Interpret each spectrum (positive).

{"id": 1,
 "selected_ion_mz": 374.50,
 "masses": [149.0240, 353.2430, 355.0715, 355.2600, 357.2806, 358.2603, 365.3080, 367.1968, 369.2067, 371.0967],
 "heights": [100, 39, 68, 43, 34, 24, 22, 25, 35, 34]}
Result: Reads as siloxane background ion. This scan alone may not settle the call. Retention time: 13.7 min.

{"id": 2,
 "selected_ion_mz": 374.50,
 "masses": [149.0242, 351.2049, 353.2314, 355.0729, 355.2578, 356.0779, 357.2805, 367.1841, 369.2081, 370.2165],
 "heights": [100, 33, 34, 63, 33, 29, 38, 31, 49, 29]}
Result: Reads as siloxane background ion. This scan alone may not settle the call. Retention time: 13.7 min.

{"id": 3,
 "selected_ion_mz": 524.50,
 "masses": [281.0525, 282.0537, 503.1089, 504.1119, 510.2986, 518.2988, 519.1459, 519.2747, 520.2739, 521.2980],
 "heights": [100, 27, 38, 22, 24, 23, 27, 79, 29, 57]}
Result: Reads as siloxane background ion. This scan alone may not settle the call. Retention time: 13.7 min.

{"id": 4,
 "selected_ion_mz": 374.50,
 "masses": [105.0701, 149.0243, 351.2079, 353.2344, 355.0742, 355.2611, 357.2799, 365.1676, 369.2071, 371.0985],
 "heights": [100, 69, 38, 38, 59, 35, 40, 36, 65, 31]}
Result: Reads as siloxane background ion. This scan alone may not settle the call. Retention time: 13.7 min.

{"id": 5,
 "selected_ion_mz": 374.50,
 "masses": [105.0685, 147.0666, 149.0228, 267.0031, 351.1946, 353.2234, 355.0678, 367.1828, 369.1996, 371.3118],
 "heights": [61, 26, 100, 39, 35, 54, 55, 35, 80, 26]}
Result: Reads as siloxane background ion. This scan alone may not settle the call. Retention time: 13.7 min.

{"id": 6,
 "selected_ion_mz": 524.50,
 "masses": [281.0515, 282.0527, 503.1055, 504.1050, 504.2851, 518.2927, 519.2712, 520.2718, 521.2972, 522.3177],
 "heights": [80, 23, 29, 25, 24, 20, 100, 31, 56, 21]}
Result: Reads as siloxane background ion. This scan alone may not settle the call. Retention time: 13.7 min.

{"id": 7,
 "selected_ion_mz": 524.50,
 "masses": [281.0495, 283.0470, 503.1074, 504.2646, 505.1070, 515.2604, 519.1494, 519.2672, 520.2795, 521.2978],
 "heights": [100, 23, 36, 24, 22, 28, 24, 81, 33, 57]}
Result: Reads as siloxane background ion. This scan alone may not settle the call. Retention time: 13.7 min.

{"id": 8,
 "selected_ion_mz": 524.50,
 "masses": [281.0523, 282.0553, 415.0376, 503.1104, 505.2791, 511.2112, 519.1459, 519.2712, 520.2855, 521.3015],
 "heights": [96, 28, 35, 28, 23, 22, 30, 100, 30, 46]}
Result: Reads as siloxane background ion. This scan alone may not settle the call. Retention time: 13.7 min.

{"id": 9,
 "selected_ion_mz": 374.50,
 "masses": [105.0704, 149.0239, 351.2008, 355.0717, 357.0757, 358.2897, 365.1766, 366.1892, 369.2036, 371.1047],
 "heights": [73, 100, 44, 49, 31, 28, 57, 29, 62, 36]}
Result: Reads as siloxane background ion. This scan alone may not settle the call. Retention time: 13.7 min.

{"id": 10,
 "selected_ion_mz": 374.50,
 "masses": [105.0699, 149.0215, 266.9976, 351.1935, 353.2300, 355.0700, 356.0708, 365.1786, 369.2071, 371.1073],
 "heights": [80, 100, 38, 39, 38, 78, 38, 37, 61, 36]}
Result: Reads as siloxane background ion. This scan alone may not settle the call. Retention time: 13.8 min.

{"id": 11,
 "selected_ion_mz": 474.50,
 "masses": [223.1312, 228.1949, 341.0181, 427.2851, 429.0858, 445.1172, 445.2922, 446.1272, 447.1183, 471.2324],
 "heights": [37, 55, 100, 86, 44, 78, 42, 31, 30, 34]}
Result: Reads as siloxane background ion. This scan alone may not settle the call. Retention time: 13.6 min.

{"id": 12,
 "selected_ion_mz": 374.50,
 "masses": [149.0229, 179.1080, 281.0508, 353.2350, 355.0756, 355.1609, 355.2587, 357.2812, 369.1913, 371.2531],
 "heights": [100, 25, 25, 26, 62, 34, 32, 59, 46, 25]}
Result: Reads as siloxane background ion. This scan alone may not settle the call. Retention time: 13.6 min.

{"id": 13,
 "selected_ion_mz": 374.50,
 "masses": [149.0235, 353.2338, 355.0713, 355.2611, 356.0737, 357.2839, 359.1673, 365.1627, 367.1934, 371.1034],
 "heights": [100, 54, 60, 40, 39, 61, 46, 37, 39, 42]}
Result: Reads as siloxane background ion. This scan alone may not settle the call. Retention time: 13.6 min.

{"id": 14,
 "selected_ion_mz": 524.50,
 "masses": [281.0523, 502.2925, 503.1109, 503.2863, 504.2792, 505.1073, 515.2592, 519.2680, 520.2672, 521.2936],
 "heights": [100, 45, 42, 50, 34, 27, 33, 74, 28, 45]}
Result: Reads as siloxane background ion. This scan alone may not settle the call. Retention time: 13.8 min.

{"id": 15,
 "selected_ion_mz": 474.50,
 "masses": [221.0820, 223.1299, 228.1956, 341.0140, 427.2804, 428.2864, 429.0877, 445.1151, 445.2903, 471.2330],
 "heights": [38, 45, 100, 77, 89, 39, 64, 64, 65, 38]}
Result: Reads as siloxane background ion. This scan alone may not settle the call. Retention time: 13.6 min.

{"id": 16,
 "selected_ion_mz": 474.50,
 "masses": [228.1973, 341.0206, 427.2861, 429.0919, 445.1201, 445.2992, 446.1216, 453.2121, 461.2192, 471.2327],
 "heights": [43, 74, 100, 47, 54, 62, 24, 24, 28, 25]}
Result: Reads as siloxane background ion. This scan alone may not settle the call. Retention time: 13.7 min.

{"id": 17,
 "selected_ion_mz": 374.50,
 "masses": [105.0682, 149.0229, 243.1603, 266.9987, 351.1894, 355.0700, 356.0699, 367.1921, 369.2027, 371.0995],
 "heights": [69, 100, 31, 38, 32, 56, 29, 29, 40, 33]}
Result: Reads as siloxane background ion. This scan alone may not settle the call. Retention time: 13.7 min.

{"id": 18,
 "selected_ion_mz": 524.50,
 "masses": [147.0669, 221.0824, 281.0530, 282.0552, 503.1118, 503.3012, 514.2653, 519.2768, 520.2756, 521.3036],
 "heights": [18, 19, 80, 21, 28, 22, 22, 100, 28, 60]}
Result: Reads as siloxane background ion. This scan alone may not settle the call. Retention time: 13.7 min.

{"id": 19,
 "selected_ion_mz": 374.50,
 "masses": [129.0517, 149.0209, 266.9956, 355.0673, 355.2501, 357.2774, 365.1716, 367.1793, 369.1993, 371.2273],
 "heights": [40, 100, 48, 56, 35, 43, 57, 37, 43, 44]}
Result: Reads as siloxane background ion. This scan alone may not settle the call. Retention time: 13.7 min.

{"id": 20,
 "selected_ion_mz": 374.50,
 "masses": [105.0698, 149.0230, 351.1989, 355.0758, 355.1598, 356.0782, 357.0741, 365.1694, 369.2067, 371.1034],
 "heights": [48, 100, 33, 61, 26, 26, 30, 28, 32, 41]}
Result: Reads as siloxane background ion. This scan alone may not settle the call. Retention time: 13.8 min.

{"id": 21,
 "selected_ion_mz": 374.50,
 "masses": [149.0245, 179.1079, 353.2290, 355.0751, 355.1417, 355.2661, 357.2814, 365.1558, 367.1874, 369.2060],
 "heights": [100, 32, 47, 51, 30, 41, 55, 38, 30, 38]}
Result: Reads as siloxane background ion. This scan alone may not settle the call. Retention time: 13.6 min.

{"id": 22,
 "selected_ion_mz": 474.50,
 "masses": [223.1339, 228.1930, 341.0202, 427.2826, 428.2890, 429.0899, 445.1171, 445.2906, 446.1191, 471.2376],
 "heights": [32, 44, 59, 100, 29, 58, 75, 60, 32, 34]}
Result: Reads as siloxane background ion. This scan alone may not settle the call. Retention time: 13.6 min.

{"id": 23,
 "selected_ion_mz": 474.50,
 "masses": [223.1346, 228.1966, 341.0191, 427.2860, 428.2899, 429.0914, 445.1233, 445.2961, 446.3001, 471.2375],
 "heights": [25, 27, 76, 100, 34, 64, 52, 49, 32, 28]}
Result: Reads as siloxane background ion. This scan alone may not settle the call. Retention time: 13.7 min.

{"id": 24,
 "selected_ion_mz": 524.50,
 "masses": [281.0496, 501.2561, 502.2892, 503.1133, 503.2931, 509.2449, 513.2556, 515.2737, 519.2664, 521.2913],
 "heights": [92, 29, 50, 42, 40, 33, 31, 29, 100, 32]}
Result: Reads as siloxane background ion. This scan alone may not settle the call. Retention time: 13.8 min.

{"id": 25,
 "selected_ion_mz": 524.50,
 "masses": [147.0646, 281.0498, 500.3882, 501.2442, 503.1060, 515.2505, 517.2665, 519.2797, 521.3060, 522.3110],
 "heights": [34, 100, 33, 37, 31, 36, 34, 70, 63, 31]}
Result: Reads as siloxane background ion. This scan alone may not settle the call. Retention time: 13.6 min.

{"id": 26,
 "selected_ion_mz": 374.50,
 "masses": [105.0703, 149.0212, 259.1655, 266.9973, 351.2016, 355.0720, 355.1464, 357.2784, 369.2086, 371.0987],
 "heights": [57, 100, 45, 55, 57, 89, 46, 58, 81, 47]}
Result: Reads as siloxane background ion. This scan alone may not settle the call. Retention time: 13.7 min.

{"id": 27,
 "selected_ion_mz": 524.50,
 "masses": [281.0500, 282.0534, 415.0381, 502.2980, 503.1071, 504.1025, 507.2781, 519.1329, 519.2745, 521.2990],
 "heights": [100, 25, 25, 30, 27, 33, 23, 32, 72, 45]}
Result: Reads as siloxane background ion. This scan alone may not settle the call. Retention time: 13.7 min.

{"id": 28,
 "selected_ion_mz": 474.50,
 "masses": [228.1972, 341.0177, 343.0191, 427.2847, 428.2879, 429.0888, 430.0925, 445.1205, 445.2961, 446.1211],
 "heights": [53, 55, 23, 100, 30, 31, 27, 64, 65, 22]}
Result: Reads as siloxane background ion. This scan alone may not settle the call. Retention time: 13.7 min.

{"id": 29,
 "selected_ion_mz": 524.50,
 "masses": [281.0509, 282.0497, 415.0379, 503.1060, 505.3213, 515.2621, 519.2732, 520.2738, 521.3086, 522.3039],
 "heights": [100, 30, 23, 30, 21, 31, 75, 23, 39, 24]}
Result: Reads as siloxane background ion. This scan alone may not settle the call. Retention time: 13.7 min.

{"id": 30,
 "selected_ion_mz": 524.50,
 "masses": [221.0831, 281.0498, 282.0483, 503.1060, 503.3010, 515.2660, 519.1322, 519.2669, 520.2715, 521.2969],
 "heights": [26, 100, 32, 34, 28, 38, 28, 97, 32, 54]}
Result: Reads as siloxane background ion. This scan alone may not settle the call. Retention time: 13.7 min.

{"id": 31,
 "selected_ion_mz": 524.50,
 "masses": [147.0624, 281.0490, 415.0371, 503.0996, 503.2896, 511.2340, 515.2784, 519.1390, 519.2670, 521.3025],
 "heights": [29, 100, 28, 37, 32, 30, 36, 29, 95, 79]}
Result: Reads as siloxane background ion. This scan alone may not settle the call. Retention time: 13.6 min.

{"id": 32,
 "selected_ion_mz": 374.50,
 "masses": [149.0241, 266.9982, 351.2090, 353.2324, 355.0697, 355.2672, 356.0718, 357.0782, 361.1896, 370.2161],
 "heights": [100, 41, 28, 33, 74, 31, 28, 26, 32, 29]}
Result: Reads as siloxane background ion. This scan alone may not settle the call. Retention time: 13.7 min.

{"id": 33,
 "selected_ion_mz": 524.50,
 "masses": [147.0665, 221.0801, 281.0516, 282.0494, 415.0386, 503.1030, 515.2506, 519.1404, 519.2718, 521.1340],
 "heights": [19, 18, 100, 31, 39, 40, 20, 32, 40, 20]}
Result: Reads as siloxane background ion. This scan alone may not settle the call. Retention time: 13.8 min.

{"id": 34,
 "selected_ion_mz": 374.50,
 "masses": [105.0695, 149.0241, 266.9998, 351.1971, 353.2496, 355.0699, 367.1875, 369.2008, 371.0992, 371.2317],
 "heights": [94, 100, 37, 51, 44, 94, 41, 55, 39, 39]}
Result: Reads as siloxane background ion. This scan alone may not settle the call. Retention time: 13.8 min.

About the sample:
Organism: Homo sapiens
Acquired on: TripleTOF 5600+
Study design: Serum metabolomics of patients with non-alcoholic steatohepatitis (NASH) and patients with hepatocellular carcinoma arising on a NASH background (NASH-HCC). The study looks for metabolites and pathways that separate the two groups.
Clinical group: NASH with hepatocellular carcinoma
Method: SWATH positive mode
Material: serum
Study: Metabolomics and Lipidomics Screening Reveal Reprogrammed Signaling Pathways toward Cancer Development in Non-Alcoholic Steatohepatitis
